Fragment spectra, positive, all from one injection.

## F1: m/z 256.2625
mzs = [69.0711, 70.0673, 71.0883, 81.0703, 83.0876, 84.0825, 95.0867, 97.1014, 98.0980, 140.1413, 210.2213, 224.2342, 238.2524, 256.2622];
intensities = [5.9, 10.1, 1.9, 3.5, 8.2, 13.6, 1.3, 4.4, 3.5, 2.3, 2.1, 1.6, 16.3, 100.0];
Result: Ion formula C16H34NO+; adduct and structure open. A better scan would help confirm this. tR 8.6 min.

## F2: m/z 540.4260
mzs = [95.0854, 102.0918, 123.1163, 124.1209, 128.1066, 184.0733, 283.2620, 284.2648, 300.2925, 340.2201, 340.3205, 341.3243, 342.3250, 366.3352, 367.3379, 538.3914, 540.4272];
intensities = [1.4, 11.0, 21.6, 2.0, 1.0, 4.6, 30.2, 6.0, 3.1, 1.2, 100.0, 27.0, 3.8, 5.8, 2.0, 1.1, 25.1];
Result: Ion C31H58NO6+, likely [M+H]+ of C31H57NO6; structure open. Likely class: Fatty Acyls. tR 7.3 min.
Peak assignments: 102.0918 = C5H12NO+ | 123.1163 = C9H15+ | 283.2620 = C18H35O2+ | 340.3205 = C21H42NO2+ | 366.3352 = C23H44NO2+ | 540.4272 = C31H58NO6+ precursor
Chance of each structure for C31H57NO6 [M+H]+: CCCCCCCCCCCCCCCC(=O)OCCN1C(C)(C)CC(OC(=O)CCC(=O)O)CC1(C)C (in silico) (23%) | something else (77%)

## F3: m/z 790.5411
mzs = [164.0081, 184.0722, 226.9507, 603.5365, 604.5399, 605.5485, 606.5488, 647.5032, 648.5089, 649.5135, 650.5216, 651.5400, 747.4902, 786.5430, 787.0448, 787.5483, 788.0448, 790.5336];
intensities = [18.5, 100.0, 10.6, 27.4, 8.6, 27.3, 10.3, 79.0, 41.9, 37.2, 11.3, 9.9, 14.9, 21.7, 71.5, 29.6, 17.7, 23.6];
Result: Tentative composition C45H77NO8P+. A better scan would help confirm this. tR 9.6 min.
Peak assignments: 184.0722 = C5H15NO4P+ | 603.5365 = C39H71O4+ | 605.5485 = C39H73O4+ | 648.5089 = C39H71NO4P+ | 790.5336 = C45H77NO8P+ precursor

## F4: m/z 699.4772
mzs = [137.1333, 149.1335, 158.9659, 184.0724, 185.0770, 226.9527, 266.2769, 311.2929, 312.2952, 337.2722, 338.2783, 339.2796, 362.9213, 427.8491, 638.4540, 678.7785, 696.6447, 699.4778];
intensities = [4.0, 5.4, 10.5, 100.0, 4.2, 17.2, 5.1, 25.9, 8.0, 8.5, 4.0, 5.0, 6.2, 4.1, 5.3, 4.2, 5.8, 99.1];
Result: A weak lead: PC 30:4, C38H68NO8P, [M+H]+. What was isolated is the M+1 isotope of that ion. tR 9.0 min.

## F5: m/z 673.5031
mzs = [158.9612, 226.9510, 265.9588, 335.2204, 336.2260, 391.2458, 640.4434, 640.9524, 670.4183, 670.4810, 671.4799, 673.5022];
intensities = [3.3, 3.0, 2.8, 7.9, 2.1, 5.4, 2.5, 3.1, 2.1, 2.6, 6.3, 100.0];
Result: Tentative composition C39H70NaO7+. A better scan would help confirm this. tR 9.9 min.

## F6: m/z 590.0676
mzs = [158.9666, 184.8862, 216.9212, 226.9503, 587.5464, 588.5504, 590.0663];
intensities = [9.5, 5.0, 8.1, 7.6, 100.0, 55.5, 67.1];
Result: Likely inorganic or metal-containing ion. A better scan would help confirm this. tR 10.2 min.

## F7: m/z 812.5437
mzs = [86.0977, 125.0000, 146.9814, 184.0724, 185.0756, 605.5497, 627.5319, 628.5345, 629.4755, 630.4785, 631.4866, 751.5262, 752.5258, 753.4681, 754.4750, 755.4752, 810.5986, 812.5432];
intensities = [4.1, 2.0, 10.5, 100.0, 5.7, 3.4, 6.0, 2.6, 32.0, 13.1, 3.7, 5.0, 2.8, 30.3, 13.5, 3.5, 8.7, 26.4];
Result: Tentative composition C42H80NNaO10P+. tR 8.4 min.
Peak assignments: 146.9814 = C2H5NaO4P+ | 751.5262 = C41H77NaO8P+ (loss of CH3NO2) | 753.4681 = C39H71NaO10P+ (loss of C3H9N) | 754.4750 = C39H72NaO10P+• | 812.5432 = C42H80NNaO10P+ precursor

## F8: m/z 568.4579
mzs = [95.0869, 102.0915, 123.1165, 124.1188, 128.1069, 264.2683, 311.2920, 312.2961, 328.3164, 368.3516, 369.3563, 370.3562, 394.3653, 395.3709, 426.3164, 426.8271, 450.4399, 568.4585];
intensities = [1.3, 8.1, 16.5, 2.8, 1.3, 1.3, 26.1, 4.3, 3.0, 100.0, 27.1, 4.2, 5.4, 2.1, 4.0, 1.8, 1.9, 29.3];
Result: Ion C33H62NO6+, likely [M+H]+ of C33H61NO6; structure open. A better scan would help confirm this. tR 8.0 min.
Peak assignments: 102.0915 = C5H12NO+ | 123.1165 = C9H15+ | 368.3516 = C23H46NO2+ | 394.3653 = C25H48NO2+ | 568.4585 = C33H62NO6+ precursor
Chance of each structure for C33H61NO6 [M+H]+: CCCCCCCCCCCCCCCCCC(=O)OCCN1C(C)(C)CC(OC(=O)CCC(=O)O)CC1(C)C (in silico) (18%) | something else (82%)

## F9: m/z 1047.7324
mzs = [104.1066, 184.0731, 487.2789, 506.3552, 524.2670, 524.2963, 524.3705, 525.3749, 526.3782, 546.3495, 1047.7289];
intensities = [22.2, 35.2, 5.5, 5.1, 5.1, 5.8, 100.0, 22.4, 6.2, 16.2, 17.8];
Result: Ion formula C52H109N2O14P2+; adduct and structure open. Some main peaks are unassigned, so the spectrum may be mixed. tR 7.1 min.

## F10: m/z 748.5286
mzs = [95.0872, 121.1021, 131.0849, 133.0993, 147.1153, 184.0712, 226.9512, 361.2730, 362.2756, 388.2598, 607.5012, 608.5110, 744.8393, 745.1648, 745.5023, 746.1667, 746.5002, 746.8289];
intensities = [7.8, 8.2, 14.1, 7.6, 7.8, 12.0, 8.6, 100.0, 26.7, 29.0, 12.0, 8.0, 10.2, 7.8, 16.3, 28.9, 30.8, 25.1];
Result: Ion formula C43H75NO7P+; adduct and structure open. A better scan would help confirm this. tR 10.2 min.
Peak assignments: 121.1021 = C9H13+ | 131.0849 = C10H11+ | 361.2730 = C23H37O3+ | 388.2598 = C20H39NO4P+

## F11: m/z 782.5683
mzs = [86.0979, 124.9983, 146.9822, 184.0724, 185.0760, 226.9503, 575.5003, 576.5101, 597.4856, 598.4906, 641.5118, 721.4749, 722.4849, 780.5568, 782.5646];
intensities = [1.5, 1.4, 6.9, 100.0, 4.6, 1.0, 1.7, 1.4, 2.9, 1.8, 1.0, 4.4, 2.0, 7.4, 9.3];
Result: Tentative composition C44H81NO8P+. tR 9.6 min.
Peak assignments: 184.0724 = C5H15NO4P+ | 782.5646 = C44H81NO8P+ precursor

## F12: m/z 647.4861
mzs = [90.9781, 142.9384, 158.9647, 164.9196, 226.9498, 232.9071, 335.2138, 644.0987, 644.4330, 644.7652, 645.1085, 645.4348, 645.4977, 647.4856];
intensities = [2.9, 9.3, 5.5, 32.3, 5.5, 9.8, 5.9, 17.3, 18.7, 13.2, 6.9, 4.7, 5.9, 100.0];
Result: Tentative composition C37H68NaO7+. A better scan would help confirm this. tR 9.8 min.

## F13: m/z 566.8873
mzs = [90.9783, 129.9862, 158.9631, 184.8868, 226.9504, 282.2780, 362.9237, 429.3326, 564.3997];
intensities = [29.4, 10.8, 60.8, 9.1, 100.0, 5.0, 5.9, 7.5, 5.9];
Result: Likely inorganic or metal-containing ion. tR 10.1 min.

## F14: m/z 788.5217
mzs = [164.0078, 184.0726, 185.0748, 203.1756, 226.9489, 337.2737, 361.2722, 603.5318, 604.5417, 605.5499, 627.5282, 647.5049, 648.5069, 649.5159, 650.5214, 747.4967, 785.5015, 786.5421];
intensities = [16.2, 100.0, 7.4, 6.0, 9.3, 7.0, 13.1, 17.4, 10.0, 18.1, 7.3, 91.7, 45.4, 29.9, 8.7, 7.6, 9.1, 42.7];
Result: Tentative composition C45H75NO8P+. Likely class: Glycerophospholipids. tR 9.7 min.
Peak assignments: 184.0726 = C5H15NO4P+ | 337.2737 = C21H37O3+ | 361.2722 = C23H37O3+ | 603.5318 = C39H71O4+ | 647.5049 = C43H67O4+ | 649.5159 = C43H69O4+ | 747.4967 = C43H72O8P+ (loss of C2H3N)

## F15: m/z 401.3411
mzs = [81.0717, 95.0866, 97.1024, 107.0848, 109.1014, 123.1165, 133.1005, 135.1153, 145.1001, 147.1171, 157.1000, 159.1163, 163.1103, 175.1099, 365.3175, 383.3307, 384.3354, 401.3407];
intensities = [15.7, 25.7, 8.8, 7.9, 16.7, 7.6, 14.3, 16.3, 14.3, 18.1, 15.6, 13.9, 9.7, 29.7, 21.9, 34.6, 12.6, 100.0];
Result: Ion formula C27H45O2+; adduct and structure open. A better scan would help confirm this. tR 8.9 min.

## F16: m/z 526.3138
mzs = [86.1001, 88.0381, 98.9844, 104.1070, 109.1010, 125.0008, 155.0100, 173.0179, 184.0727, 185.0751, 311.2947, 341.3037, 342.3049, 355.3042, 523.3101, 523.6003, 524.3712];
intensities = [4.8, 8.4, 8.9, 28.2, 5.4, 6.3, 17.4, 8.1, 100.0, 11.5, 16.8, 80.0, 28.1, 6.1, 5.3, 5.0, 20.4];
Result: A weak lead: LPS 18:0, C24H48NO9P, [M+H]+. tR 7.3 min.
Peak assignments: 98.9844 = H4O4P+ | 104.1070 = C5H14NO+ | 109.1010 = C8H13+ | 125.0008 = C2H6O4P+ | 155.0100 = C3H8O5P+ | 184.0727 = C5H15NO4P+ | 311.2947 = C20H39O2+ | 341.3037 = C21H41O3+

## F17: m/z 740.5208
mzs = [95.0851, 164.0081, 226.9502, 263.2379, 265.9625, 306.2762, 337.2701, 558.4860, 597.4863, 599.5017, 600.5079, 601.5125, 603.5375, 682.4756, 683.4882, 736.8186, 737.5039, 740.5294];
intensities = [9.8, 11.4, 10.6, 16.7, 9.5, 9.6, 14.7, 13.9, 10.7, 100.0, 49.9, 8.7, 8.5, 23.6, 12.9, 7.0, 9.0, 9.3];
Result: Ion C41H75NO8P+, likely [M+H]+ of C41H74NO8P; structure open. tR 10.0 min.
Peak assignments: 95.0851 = C7H11+ | 263.2379 = C18H31O+ | 558.4860 = C36H64NO3+ | 599.5017 = C39H67O4+ | 603.5375 = C39H71O4+ | 682.4756 = C38H69NO7P+ (loss of C3H6O) | 683.4882 = C38H70NO7P+• | 740.5294 = C41H75NO8P+ precursor

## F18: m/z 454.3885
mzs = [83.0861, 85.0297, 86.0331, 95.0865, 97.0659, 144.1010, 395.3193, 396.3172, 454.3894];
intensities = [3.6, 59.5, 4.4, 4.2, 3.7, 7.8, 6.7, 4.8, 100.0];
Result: Ion formula C27H52NO4+; adduct and structure open. A better scan would help confirm this. tR 7.6 min.

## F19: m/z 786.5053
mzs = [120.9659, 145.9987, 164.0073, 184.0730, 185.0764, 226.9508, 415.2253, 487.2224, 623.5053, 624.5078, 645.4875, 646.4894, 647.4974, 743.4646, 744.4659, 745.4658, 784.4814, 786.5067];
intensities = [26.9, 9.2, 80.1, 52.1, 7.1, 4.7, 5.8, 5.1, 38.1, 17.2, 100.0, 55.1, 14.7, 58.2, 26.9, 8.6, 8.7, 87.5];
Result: Ion formula C43H74NNaO8P+; adduct and structure open. Likely class: Glycerophospholipids. tR 10.2 min.
Peak assignments: 164.0073 = C2H8NNaO4P+ | 487.2224 = C25H37NaO6P+ | 623.5053 = C41H67O4+ | 743.4646 = C41H69NaO8P+ (loss of C2H5N) | 786.5067 = C43H74NNaO8P+ precursor

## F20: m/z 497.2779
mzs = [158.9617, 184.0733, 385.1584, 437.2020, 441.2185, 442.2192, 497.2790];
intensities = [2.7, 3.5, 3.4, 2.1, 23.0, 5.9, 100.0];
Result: Tentatively Cc1c(C)c(S(=O)(=O)NC(N)=NCCCC(N)C(=O)OC(C)(C)C)c(C)c2c1OC(C)(C)CC2 (C24H40N4O5S, [M+H]+). A better scan would help confirm this. tR 7.8 min.
Peak assignments: 158.9617 = C4HNO4S+• | 441.2185 = C20H33N4O5S+ (loss of C4H8) | 497.2790 = C24H41N4O5S+ precursor
Chance of each structure for C24H40N4O5S [M+H]+: Cc1c(C)c(S(=O)(=O)NC(N)=NCCCC(N)C(=O)OC(C)(C)C)c(C)c2c1OC(C)(C)CC2 (53%) | something else (47%)

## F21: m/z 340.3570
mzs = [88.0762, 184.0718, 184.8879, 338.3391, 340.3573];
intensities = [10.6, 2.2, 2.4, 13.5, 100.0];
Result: Ion formula C22H46NO+; adduct and structure open. A better scan would help confirm this. tR 9.4 min.

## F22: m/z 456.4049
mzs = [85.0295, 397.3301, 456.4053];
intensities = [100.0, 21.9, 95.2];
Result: Ion formula C27H54NO4+; adduct and structure open. A better scan would help confirm this. tR 8.1 min.

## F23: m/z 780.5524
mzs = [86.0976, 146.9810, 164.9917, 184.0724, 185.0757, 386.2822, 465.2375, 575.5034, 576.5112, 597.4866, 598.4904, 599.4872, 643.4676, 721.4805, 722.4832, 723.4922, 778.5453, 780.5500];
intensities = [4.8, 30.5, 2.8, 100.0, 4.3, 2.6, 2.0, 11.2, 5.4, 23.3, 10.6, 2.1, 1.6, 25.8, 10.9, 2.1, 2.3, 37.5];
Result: Tentative composition C42H80NNaO8P+. tR 9.7 min.
Peak assignments: 146.9810 = C2H5NaO4P+ | 721.4805 = C39H71NaO8P+ (loss of C3H9N) | 780.5500 = C42H80NNaO8P+ precursor

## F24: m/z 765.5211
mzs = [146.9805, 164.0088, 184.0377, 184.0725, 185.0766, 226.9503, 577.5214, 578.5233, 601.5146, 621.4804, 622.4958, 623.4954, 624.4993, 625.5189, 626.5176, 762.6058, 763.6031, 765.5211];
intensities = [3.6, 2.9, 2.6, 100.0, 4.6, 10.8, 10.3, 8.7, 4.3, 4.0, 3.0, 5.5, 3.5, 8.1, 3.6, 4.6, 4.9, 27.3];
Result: Tentative composition C41H76NNaO8P+. What was isolated is the M+1 isotope of that ion. tR 8.8 min.

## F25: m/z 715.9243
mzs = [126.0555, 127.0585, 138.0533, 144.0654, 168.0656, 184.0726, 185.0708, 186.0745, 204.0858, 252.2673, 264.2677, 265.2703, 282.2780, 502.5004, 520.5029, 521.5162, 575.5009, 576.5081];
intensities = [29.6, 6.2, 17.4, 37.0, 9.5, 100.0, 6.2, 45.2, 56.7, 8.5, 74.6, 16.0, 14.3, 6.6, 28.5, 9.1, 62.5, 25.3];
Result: Small ions: 144.0654 C6H10NO3+, 126.0555 C6H8NO2+. tR 8.7 min.

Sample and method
Source: Mus musculus
Acquired on: impact
Preparation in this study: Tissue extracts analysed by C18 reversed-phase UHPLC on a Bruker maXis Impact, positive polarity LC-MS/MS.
Method: C18 RP-UHPLC positive maXis Impact
Material: cervix
Treatment: Candida colonization
Tags: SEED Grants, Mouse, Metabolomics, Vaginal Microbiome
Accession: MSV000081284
